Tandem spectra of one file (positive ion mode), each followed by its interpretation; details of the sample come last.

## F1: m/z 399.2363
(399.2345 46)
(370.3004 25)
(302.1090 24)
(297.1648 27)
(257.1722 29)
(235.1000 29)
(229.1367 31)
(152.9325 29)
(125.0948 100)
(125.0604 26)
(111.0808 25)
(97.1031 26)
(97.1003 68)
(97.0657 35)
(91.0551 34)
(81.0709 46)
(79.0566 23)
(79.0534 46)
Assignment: Best ion formula, uncertain: C21H35O7+. Elutes at 7.8 min. Collision energy 15.

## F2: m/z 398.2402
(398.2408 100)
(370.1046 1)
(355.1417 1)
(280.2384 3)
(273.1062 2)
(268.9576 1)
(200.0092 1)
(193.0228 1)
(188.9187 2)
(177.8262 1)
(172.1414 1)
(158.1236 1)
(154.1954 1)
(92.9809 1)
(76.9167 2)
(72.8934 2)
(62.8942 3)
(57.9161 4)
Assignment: Composition C21H33N3NaO3+; not identified further. This ion alone may not settle the call. Elutes at 7.9 min. Collision energy 15.

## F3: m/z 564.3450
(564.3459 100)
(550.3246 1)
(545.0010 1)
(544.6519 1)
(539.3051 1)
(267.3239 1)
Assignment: Reads as multiply charged ion. This ion alone may not settle the call. The spectrum may be mixed. Elutes at 8.0 min. Collision energy 15.

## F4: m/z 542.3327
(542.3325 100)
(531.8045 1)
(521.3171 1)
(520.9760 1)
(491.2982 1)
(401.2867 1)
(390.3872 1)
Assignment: Reads as multiply charged ion. This ion alone may not settle the call. Elutes at 8.0 min. Collision energy 15.

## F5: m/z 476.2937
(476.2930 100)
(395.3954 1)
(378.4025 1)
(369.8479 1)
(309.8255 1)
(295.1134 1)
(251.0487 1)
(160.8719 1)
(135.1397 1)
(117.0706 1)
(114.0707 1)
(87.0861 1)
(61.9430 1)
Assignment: Reads as multiply charged ion. This ion alone may not settle the call. The spectrum may be mixed. Elutes at 8.0 min. Collision energy 15.

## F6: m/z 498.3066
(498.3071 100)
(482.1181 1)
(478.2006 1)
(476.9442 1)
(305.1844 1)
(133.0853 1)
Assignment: Reads as multiply charged ion. This ion alone may not settle the call. Elutes at 8.1 min. Collision energy 15.

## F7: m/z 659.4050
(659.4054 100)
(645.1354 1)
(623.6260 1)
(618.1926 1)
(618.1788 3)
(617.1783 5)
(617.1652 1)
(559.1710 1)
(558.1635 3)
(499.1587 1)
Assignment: Reads as multiply charged ion. This ion alone may not settle the call. Elutes at 8.1 min. Collision energy 15.

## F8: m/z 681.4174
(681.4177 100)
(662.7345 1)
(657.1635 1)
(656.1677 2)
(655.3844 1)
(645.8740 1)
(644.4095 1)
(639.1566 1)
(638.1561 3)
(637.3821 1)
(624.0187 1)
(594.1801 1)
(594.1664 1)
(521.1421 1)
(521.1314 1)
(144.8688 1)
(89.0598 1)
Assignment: Reads as multiply charged ion. This ion alone may not settle the call. The spectrum may be mixed. Elutes at 8.1 min. Collision energy 15.

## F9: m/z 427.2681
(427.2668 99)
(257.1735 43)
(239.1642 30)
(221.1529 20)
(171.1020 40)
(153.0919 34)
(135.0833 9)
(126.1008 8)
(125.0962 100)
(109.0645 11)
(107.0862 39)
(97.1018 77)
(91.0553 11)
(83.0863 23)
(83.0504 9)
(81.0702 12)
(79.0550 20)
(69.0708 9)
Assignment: Candidate ion formulas, none certain: C23H39O7+ (91% of fragment height); C24H35N4O3+ (91% of fragment height). If C23H39O7+: main product ions: 257.1735 C14H25O4+, 239.1642 C14H23O3+, 221.1529 C14H21O2+, 171.1020 C9H15O3+, 153.0919 C9H13O2+, 125.0962 C8H13O+, 109.0645 C7H9O+, 107.0862 C8H11+, 97.1018 C7H13+, 91.0553 C7H7+, 83.0863 C6H11+, 83.0504 C5H7O+, 81.0702 C6H9+, 79.0550 C6H7+, 69.0708 C5H9+. Elutes at 8.1 min. Collision energy 15.

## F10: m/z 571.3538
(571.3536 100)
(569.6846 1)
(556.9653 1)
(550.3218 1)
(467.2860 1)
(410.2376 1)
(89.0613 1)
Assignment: Reads as multiply charged ion. This ion alone may not settle the call. Elutes at 8.2 min. Collision energy 15.

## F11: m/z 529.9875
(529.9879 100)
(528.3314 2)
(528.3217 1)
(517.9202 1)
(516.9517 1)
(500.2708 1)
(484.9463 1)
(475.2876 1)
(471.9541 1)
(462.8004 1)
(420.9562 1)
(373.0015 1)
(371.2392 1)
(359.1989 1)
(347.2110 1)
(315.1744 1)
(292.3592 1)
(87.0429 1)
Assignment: Reads as multiply charged ion. This ion alone may not settle the call. The spectrum may be mixed. Elutes at 8.3 min. Collision energy 15.

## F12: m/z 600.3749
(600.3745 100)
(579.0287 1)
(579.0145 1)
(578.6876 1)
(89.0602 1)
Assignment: Reads as multiply charged ion. This ion alone may not settle the call. Elutes at 8.3 min. Collision energy 15.

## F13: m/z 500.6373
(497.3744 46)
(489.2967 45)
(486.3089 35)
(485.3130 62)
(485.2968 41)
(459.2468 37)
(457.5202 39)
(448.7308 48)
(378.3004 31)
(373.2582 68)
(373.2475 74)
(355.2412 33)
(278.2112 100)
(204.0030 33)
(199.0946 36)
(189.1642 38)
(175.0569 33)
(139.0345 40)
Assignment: Reads as multiply charged ion. This ion alone may not settle the call. The spectrum may be mixed. Elutes at 8.3 min. Collision energy 15.

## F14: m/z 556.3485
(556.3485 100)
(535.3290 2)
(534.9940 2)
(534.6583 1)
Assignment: Reads as multiply charged ion. This ion alone may not settle the call. Elutes at 8.4 min. Collision energy 15.

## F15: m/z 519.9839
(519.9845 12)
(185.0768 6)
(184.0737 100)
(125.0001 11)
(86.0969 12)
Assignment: Reads as multiply charged ion. This ion alone may not settle the call. The spectrum may be mixed. Elutes at 8.5 min. Collision energy 15.

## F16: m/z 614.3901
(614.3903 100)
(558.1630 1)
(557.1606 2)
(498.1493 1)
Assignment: Reads as multiply charged ion. This ion alone may not settle the call. Elutes at 8.7 min. Collision energy 15.

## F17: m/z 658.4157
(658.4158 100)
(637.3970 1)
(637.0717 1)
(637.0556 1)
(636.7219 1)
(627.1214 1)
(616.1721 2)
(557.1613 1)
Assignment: Reads as multiply charged ion. This ion alone may not settle the call. The spectrum may be mixed. Elutes at 8.7 min. Collision energy 15.

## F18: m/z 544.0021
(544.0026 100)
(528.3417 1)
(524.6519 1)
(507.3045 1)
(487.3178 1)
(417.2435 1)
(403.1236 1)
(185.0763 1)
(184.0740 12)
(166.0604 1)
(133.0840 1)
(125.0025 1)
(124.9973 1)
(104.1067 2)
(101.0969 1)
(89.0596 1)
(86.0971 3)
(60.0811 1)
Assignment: Not annotated. The spectrum may be mixed. Elutes at 8.8 min. Collision energy 15.

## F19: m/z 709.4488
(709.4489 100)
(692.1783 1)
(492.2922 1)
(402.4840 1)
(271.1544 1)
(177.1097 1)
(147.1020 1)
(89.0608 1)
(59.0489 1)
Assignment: Reads as multiply charged ion. This ion alone may not settle the call. The spectrum may be mixed. Elutes at 8.9 min. Collision energy 15.

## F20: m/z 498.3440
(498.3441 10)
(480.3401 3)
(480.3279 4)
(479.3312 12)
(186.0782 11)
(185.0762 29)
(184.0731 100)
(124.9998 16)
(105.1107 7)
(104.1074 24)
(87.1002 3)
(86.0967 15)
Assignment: Best ion formula, uncertain: C24H51NO7P+. What was isolated is the M+2 isotope of that ion. Elutes at 8.9 min. Collision energy 15.

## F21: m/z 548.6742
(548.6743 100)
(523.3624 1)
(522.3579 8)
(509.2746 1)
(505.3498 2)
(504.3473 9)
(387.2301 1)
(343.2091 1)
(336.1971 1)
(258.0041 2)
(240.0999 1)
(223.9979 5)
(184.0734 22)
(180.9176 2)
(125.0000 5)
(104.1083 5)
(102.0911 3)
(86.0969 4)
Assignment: Not annotated. The spectrum may be mixed. Elutes at 9.0 min. Collision energy 15.

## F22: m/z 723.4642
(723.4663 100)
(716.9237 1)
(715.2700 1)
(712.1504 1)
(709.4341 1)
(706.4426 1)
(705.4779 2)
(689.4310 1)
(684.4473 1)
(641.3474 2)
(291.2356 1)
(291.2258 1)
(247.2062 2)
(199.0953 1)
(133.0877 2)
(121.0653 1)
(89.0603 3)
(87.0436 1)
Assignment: Reads as multiply charged ion. This ion alone may not settle the call. The spectrum may be mixed. Elutes at 9.2 min. Collision energy 15.

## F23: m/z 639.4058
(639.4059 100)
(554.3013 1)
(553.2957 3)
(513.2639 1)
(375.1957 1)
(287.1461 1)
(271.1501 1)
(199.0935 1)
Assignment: Best ion formula, uncertain: C33H60NaO10+. Elutes at 9.3 min. Collision energy 15.
Assigned peaks: 639.4059 C33H60NaO10+ (precursor) | 553.2957 C27H46NaO10+ loss of C6H14 | 287.1461 C12H24NaO6+ | 199.0935 C8H16NaO4+

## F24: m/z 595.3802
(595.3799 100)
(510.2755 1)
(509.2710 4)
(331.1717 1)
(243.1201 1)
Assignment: Best ion formula, uncertain: C31H56NaO9+. Elutes at 9.3 min. Collision energy 15.
Assigned peaks: 595.3799 C31H56NaO9+ (precursor) | 509.2710 C25H42NaO9+ loss of C6H14 | 331.1717 C14H28NaO7+ | 243.1201 C10H20NaO5+
Structure candidates for C31H56O9 [M+Na]+, most likely first: CCCCCCC(C)(C)c1ccc(OCCOCCOCCOCCOCCOCCOCCOCCO)cc1 (6%) | COCCOCCOCCOCCOCCOCCOCCOCCOc1ccc(C(C)(C)CC(C)(C)C)cc1 (in silico) (4%) | none of these (90%)

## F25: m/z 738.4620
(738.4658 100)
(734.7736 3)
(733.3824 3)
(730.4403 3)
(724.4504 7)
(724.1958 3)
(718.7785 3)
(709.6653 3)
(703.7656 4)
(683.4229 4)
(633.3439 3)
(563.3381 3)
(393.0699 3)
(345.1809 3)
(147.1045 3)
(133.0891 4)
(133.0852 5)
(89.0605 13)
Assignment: Reads as multiply charged ion. This ion alone may not settle the call. The spectrum may be mixed. Elutes at 9.4 min. Collision energy 15.

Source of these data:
MS platform: Waters SYNAPT G2-S
